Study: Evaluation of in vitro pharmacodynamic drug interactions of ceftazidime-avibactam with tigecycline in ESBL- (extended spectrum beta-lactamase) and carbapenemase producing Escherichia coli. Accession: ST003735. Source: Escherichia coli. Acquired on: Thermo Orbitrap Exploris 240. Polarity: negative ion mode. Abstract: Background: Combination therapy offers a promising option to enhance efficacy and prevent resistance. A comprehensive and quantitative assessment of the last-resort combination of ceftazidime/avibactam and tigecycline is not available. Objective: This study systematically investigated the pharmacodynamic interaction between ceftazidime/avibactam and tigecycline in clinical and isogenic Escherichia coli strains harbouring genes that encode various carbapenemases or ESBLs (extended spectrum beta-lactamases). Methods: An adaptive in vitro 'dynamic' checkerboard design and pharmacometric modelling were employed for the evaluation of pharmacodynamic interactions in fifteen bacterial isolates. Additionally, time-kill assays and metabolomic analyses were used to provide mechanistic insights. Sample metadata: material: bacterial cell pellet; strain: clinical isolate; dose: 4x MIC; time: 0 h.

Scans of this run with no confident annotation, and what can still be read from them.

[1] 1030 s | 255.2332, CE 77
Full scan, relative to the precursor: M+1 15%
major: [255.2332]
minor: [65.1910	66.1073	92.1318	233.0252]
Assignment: Ion formula probably C16H31O2-. This scan alone may not settle the call.

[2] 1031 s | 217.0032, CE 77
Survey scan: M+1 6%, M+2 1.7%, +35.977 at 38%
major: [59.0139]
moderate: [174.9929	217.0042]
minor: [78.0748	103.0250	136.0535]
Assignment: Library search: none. Tentative formulas, best first: C4H11O6P2- 0.12; C5H5N4O4S- 0.08. Precursor loses C2H2O to 174.9929.

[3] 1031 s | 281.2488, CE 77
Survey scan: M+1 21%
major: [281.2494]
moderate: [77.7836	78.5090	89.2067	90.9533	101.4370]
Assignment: Ion formula probably C18H33O2-. This scan alone may not settle the call. Some main peaks are unassigned, so the spectrum may be mixed.

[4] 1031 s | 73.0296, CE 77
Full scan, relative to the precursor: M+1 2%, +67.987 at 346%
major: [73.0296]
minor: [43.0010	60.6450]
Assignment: Ion formula probably C3H5O2-. This scan alone may not settle the call.

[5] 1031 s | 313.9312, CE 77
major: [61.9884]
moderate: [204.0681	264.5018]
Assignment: Reads as inorganic or metal-containing ion. This scan alone may not settle the call.

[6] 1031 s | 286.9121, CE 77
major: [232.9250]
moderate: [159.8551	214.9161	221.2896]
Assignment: Reads as inorganic or metal-containing ion. This scan alone may not settle the call.

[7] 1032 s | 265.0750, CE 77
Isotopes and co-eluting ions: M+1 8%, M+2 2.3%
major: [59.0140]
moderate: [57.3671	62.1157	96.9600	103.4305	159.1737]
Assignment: Ion formula probably C10H17O6S-. This scan alone may not settle the call.
Fragment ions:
  96.9600 HO4S- loss of C10H16O2
  59.0140 C2H3O2-

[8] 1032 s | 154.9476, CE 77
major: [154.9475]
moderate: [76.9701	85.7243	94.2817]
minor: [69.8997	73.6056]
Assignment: Composition C2H3O4S2-; not identified further. This scan alone may not settle the call. The spectrum may be mixed.
Fragment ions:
  154.9475 C2H3O4S2- (precursor)
  76.9701 CHO2S- loss of CH2O2S

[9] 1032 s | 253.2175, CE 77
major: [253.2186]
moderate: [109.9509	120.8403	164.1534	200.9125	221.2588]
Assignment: Ion formula probably C16H29O2-. Some main peaks are unassigned, so the spectrum may be mixed. The spectrum may be mixed.

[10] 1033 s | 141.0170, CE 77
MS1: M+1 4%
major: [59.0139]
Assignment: Composition C4H6NaO4-; not identified further. Another ion of the same compound would help confirm this.
Fragment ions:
  59.0139 C2H3O2- loss of C2H3NaO2

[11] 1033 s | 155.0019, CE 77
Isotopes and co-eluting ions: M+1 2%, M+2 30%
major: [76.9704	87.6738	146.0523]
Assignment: Composition C3H7O5S-; not identified further. This scan alone may not settle the call.

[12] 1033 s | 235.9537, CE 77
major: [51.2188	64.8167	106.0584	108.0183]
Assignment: Reads as inorganic or metal-containing ion. This scan alone may not settle the call.

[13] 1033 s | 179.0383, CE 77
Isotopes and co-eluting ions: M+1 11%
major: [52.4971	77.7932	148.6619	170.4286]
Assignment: Ion formula probably C6H11O4S-. This scan alone may not settle the call. Some main peaks are unassigned, so the spectrum may be mixed.

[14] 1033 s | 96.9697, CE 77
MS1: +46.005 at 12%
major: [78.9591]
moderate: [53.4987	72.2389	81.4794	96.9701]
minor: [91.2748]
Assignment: Ion formula probably CH2ClO3-. This scan alone may not settle the call.
Candidates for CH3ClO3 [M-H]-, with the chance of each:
  chloromethanetriol, OC(O)(O)Cl 23%
  other 77%
Fragment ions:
  96.9701 CH2ClO3- (precursor)
  78.9591 CClO2- loss of H2O

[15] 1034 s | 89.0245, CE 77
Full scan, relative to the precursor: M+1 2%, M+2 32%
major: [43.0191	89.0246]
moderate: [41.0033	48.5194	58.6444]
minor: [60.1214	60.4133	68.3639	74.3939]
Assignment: Composition C3H5O3-; not identified further.

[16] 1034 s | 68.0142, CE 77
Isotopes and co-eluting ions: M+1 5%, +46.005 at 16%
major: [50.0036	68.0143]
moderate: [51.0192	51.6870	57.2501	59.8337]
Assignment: C3H2NO-; most likely C3H3NO as [M-H]-. No structure assigned. This scan alone may not settle the call.
Fragment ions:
  68.0143 C3H2NO- (precursor)
  50.0036 C3N- loss of H2O

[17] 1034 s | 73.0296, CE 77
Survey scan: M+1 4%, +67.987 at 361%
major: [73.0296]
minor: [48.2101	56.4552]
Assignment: Composition C3H5O2-; not identified further. This scan alone may not settle the call.

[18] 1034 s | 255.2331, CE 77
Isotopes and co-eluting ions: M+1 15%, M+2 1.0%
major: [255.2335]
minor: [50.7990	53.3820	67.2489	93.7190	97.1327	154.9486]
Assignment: Composition C16H31O2-; not identified further. This scan alone may not settle the call.

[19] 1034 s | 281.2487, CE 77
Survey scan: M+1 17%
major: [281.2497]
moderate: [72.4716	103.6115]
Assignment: Composition C18H33O2-; not identified further. This scan alone may not settle the call.

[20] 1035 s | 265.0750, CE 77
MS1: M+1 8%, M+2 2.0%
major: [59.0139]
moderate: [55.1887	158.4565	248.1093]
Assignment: Ion formula probably C10H17O6S-. This scan alone may not settle the call.
Fragment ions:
  59.0139 C2H3O2-

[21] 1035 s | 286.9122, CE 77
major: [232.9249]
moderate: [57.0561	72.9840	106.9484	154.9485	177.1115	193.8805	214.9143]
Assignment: Reads as inorganic or metal-containing ion. This scan alone may not settle the call.

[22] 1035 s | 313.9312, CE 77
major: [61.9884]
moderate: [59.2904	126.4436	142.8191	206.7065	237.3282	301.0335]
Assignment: Reads as inorganic or metal-containing ion. This scan alone may not settle the call.
